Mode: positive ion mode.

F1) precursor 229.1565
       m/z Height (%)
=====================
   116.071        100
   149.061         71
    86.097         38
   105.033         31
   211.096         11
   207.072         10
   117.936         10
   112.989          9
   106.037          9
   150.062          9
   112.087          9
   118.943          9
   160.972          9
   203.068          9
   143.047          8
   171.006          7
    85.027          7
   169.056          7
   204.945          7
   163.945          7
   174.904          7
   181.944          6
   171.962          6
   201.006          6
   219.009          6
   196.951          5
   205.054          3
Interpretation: C11H21N2O3+; most likely C11H20N2O3 as [M+H]+. No structure assigned. A better scan would help confirm this. Estimated probability 0.88. RT = 2.6 min.
Peak assignments: 116.071: C5H10NO2+; 105.033: C7H5O+; 86.097: C5H12N+; 85.027: C4H5O2+

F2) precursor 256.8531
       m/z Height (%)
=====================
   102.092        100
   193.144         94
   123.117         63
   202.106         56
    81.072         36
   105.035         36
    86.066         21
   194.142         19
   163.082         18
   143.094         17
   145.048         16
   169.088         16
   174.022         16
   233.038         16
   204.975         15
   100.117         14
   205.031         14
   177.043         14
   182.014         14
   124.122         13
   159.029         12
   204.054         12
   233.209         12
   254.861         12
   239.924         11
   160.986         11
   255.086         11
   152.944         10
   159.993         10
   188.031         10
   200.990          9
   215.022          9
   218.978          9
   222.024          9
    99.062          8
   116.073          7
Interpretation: Best ion formula, uncertain: C7HBrCl2Na+. Some main peaks are unassigned, so the spectrum may be mixed. RT = 2.6 min

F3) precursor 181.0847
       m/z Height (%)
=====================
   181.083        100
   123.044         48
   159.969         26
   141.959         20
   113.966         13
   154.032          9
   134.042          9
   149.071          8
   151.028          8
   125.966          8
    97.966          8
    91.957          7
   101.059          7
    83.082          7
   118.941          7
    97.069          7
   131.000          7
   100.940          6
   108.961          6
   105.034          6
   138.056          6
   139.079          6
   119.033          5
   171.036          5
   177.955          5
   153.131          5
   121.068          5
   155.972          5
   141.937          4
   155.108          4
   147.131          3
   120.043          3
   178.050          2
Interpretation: By mass alone: 138.056 C7H8NO2+, 123.044 C7H7O2+. RT = 2.7 min

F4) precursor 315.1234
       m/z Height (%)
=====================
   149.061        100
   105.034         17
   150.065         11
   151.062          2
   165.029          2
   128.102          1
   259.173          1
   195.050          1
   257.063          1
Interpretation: Composition C18H19O5+; not identified further. A better scan would help confirm this. RT = 2.7 min

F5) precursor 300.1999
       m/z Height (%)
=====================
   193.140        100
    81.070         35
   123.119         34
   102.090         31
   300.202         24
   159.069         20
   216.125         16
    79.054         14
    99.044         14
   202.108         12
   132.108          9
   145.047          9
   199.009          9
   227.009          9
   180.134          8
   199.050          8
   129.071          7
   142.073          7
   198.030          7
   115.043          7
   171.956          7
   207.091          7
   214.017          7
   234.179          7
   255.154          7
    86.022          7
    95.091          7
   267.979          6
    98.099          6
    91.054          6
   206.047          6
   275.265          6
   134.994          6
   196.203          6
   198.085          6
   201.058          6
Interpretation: By mass alone: 91.054 C7H7+, 81.070 C6H9+, 79.054 C6H7+. RT = 2.7 min

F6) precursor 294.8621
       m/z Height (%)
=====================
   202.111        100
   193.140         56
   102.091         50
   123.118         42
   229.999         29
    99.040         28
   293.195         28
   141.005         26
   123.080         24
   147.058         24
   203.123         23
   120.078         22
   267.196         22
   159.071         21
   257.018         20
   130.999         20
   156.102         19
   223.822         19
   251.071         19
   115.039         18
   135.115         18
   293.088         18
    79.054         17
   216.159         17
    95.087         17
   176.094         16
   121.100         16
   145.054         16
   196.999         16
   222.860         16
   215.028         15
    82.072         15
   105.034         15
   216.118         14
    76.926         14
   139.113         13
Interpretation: By mass alone: 79.054 C6H7+. RT = 2.7 min

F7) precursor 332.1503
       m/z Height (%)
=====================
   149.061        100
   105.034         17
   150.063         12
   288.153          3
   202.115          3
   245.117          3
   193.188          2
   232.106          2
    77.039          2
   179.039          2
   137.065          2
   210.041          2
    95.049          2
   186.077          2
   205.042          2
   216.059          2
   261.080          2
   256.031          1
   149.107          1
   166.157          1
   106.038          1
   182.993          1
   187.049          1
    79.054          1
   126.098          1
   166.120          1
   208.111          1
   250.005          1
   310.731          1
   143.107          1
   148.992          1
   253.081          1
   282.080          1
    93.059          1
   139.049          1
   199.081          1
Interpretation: Composition C18H22NO5+; not identified further. A better scan would help confirm this. Some main peaks are unassigned, so the spectrum may be mixed. RT = 2.8 min

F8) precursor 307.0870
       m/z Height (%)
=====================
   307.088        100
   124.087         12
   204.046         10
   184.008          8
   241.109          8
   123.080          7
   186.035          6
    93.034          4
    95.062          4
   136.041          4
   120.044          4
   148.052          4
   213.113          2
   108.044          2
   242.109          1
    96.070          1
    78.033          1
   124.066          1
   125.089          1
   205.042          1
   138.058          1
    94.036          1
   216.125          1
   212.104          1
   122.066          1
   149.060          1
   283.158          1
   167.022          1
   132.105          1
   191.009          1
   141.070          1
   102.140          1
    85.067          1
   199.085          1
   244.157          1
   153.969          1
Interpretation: Likely Cc1cc(C)nc(NS(=O)(=O)c2ccc(NC=O)cc2)n1 (C13H14N4O3S, [M+H]+). Estimated probability 0.70. RT = 2.8 min.
Peak assignments: 307.088: C13H15N4O3S+ precursor; 241.109: C13H13N4O+ (loss of H2O2S); 213.113: C12H13N4+ (loss of CH2O3S); 205.042: C10H9N2OS+; 199.085: C12H11N2O+; 186.035: C8H10O3S+•; 149.060: C9H9O2+; 148.052: C9H8O2+•; 141.070: C11H9+; 124.087: C6H10N3+; 123.080: C8H11O+; 120.044: C7H6NO+; 108.044: C6H6NO+; 93.034: C6H5O+; 78.033: C5H4N+
Structure candidates for C13H14N4O3S [M+H]+, most likely first: 0.70 Cc1cc(C)nc(NS(=O)(=O)c2ccc(NC=O)cc2)n1; 0.30 none of these

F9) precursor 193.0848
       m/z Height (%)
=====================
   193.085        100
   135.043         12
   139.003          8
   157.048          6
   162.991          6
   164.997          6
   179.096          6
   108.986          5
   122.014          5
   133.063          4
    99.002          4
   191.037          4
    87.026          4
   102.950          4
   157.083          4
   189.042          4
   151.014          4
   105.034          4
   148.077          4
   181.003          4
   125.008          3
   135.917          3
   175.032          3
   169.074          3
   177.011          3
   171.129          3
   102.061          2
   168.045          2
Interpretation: Best ion formula, uncertain: C9H14NaO3+. Another ion of the same compound would help confirm this. RT = 2.9 min

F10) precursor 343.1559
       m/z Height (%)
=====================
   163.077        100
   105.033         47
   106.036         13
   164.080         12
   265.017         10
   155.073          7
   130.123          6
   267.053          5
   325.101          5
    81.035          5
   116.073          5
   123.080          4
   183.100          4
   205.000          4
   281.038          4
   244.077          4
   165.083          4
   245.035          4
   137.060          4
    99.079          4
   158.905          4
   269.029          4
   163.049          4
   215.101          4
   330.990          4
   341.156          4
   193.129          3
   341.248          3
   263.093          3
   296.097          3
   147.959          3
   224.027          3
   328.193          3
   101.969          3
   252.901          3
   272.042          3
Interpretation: Composition C20H23O5+; not identified further. RT = 2.9 min

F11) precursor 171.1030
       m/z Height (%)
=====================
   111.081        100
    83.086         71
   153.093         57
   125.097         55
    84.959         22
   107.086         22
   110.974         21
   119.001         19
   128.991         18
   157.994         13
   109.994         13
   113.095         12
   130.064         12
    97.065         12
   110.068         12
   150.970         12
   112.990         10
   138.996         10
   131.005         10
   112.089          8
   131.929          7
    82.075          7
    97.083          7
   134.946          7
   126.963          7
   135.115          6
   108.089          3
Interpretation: Composition C9H15O3+; not identified further. A better scan would help confirm this. RT = 2.9 min

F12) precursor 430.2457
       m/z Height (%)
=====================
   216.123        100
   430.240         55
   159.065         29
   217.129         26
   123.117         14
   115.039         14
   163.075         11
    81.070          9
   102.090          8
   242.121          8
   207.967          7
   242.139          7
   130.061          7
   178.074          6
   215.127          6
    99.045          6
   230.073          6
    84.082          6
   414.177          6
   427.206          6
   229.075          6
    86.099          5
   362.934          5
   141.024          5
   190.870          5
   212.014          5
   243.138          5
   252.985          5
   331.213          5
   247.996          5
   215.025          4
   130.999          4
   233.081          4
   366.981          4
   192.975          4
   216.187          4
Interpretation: By mass alone: 123.117 C9H15+, 115.039 C5H7O3+, 81.070 C6H9+. RT = 2.9 min

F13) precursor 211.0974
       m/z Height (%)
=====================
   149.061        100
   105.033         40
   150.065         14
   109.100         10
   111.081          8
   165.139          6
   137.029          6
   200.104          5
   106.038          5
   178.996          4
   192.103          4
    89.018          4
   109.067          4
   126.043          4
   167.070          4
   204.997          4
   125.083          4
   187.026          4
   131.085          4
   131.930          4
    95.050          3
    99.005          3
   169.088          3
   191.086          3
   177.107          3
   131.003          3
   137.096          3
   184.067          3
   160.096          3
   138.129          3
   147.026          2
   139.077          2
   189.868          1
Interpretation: Composition C11H15O4+; not identified further. A better scan would help confirm this. Some main peaks are unassigned, so the spectrum may be mixed. RT = 2.9 min

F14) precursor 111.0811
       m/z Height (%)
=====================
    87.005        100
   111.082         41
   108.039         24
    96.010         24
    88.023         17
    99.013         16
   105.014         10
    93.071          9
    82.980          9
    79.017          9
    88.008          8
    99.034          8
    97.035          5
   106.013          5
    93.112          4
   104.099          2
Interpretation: Best ion formula, uncertain: C7H11O+. Possibly formed in the source. Some main peaks are unassigned, so the spectrum may be mixed. RT = 2.9 min

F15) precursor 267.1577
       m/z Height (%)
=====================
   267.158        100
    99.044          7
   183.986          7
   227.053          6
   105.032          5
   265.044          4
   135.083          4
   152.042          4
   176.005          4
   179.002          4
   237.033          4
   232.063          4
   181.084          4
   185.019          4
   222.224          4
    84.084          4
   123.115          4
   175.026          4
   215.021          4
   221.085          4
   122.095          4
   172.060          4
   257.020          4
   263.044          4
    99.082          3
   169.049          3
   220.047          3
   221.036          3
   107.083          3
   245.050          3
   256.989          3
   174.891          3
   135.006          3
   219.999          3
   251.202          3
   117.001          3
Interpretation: Best ion formula, uncertain: C15H23O4+. A better scan would help confirm this. RT = 3.0 min

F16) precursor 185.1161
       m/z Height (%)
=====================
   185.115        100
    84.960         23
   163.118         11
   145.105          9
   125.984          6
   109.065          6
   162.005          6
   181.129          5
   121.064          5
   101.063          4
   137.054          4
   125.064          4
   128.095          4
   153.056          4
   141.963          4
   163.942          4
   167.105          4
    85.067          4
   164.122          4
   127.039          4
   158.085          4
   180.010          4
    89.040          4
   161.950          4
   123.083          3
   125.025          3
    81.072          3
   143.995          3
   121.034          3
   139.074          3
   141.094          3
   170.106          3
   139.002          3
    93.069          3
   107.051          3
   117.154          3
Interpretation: Losses from the precursor: H2O to 167.105, C2H6O to 139.074. By mass alone: 127.039 C6H7O3+. RT = 3.0 min

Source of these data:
Mass spectrometer: maXis
Study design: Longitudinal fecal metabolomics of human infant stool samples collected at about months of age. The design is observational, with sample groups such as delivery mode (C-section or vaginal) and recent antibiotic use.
Run type: blank
Project: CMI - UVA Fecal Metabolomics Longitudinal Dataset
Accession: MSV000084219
